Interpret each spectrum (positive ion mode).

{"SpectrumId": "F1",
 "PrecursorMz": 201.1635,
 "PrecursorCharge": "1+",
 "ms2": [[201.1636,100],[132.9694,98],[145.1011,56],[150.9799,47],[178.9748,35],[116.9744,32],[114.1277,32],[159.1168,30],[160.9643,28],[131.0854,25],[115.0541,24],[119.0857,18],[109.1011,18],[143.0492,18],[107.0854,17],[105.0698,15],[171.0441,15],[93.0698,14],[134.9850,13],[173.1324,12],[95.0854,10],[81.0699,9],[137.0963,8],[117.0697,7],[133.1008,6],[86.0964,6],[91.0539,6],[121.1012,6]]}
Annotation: The ion is C15H21+. RT 4.0 min.

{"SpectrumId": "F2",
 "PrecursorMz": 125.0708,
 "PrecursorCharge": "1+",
 "ms2": [[125.0709,100,"C6H9N2O+ precursor"],[97.0760,48,"C5H9N2+ (CO lost)"],[108.0443,34,"C6H6NO+ (NH3 lost)"],[84.9597,28],[96.0681,24],[80.0496,13,"C5H6N+ (CH3NO lost)"],[84.0445,8,"C4H6NO+ (C2H3N lost)"],[102.9702,7],[81.0336,6,"C5H5O+ (CH4N2 lost)"],[120.9807,5],[96.0444,5,"C5H6NO+ (CH3N lost)"],[81.0144,5],[107.0602,4,"C6H7N2+ (H2O lost)"],[82.0651,4,"C5H8N+ (HNCO lost)"],[98.0598,4,"C5H8NO+ (HCN lost)"],[83.0603,4,"C4H7N2+ (C2H2O lost)"],[90.0195,4],[84.0809,3],[79.0542,2],[56.9653,2]]}
Annotation: C6H9N2O+; most likely C6H8N2O as [M+H]+. No structure assigned. (p = 0.81). RT 4.0 min.

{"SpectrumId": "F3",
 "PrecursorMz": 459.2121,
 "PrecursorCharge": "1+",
 "ms2": [[85.0284,100,"C4H5O2+"],[459.2126,31,"C24H31N2O7+ precursor"],[157.0495,26,"C7H9O4+"],[201.0543,26,"C12H9O3+"],[227.0702,16,"C14H11O3+"],[247.1321,13,"C15H19O3+"],[169.0650,10,"C12H9O+"],[60.0812,7,"C3H10N+"],[144.1015,6,"C7H14NO2+"],[199.0753,5,"C13H11O2+"],[265.1621,5],[114.0661,5],[216.1226,4,"C10H18NO4+"],[217.1587,4,"C15H21O+"]]}
Annotation: Ion formula probably C24H31N2O7+. (p = 0.64). RT 4.0 min.

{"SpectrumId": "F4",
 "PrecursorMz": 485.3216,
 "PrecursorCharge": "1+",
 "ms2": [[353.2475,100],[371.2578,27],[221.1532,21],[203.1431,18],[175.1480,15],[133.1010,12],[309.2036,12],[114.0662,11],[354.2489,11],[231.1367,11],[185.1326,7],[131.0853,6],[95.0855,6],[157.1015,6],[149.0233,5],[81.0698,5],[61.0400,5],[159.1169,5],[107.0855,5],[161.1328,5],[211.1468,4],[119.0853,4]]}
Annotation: By mass alone: 159.1169 C12H15+, 157.1015 C12H13+, 133.1010 C10H13+, 131.0853 C10H11+, 114.0662 C4H8N3O+, 95.0855 C7H11+, 81.0698 C6H9+. Formula: undetermined. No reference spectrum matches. RT 4.0 min.

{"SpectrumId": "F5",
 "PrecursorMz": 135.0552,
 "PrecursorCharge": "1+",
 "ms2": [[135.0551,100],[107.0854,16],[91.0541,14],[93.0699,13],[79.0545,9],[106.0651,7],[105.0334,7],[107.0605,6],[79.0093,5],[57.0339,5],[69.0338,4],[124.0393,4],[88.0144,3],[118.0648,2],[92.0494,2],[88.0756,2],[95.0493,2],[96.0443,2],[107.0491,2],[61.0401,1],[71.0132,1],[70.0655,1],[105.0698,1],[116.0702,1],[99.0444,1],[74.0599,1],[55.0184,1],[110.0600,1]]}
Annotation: The ion is C7H7N2O+. RT 4.0 min.

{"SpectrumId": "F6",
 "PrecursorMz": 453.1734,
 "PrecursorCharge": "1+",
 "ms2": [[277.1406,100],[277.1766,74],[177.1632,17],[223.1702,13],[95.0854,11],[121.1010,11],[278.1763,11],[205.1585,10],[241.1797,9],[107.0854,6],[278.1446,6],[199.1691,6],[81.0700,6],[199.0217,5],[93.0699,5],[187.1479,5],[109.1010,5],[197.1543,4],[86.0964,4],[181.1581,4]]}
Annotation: Ion formula probably C22H29O10+. A better scan would help confirm this. Much of the strong signal is not assigned to this ion. RT 4.0 min.

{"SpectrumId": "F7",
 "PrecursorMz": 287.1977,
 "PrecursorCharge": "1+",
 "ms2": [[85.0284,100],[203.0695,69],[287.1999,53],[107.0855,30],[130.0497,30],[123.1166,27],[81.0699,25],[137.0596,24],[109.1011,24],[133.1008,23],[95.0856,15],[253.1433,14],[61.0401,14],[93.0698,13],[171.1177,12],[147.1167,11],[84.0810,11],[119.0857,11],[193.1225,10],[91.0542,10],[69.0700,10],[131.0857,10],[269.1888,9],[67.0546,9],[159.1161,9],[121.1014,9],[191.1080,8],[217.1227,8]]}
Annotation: By mass alone: 147.1167 C11H15+, 133.1008 C10H13+, 130.0497 C5H8NO3+, 123.1166 C9H15+, 121.1014 C9H13+, 119.0857 C9H11+, 109.1011 C8H13+, 107.0855 C8H11+, 95.0856 C7H11+, 93.0698 C7H9+, 91.0542 C7H7+, 85.0284 C4H5O2+, 84.0810 C5H10N+, 81.0699 C6H9+, 69.0700 C5H9+, 67.0546 C5H7+. Formula: undetermined. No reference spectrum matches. RT 4.0 min.

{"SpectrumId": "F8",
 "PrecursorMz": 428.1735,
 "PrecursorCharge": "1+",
 "ms2": [[102.0913,100,"C5H12NO+"],[348.2169,78,"C20H30NO4+ (SO3 lost)"],[84.0808,44,"C5H10N+"],[123.0438,10,"C7H7O2+"],[349.2220,8],[226.1806,6,"C13H24NO2+"],[238.1795,4,"C14H24NO2+ (C6H6O5S lost)"]]}
Annotation: Ion formula probably C20H30NO7S+. Another ion of the same compound would help confirm this. (p = 0.60). RT 4.0 min.

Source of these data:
Sample origin: Homo sapiens
Acquired on: Q Exactive
Study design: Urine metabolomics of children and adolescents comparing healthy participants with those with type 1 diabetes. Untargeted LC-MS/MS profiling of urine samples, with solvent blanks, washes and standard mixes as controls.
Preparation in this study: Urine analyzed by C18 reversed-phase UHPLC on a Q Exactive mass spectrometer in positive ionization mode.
Sample: material: urine; method: C18 RP-UHPLC positive mode, Q Exactive; clinical group: type 1 diabetes
Title: SEED Grants - - Urine
